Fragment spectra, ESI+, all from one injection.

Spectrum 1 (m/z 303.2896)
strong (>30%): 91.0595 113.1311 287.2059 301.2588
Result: Best ion formula, uncertain: C18H39O3+. Some main peaks are unassigned, so the spectrum may be mixed. RT = 1933 s

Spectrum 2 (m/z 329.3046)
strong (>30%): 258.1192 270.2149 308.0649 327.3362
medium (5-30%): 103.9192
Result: Best ion formula, uncertain: C20H41O3+. RT = 1984 s

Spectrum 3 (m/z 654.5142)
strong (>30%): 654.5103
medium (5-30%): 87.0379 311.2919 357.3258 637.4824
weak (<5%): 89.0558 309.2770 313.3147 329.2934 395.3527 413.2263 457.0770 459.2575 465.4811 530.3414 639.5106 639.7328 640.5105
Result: Mass differences fit NH3 to 637.4824. No confident formula. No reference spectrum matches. RT = 2042 s

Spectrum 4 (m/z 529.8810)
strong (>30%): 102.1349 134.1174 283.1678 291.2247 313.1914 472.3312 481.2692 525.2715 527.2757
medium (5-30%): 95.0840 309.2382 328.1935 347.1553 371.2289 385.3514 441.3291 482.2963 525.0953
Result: Small ions: 134.1174 C6H16NO2+. No confident formula. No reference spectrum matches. RT = 2100 s

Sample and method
Sample origin: Bacteria (unidentified marine isolate)
MS platform: micrOTOF-Q II
Study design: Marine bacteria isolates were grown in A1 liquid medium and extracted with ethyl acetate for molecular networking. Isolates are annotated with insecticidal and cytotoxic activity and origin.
Sample: method: C18 reverse phase, ESI positive, micrOTOF-Q II; medium: A1 liquid medium; material: bacterial culture extract; extract: ethyl acetate; insecticidal activity class: C
Project: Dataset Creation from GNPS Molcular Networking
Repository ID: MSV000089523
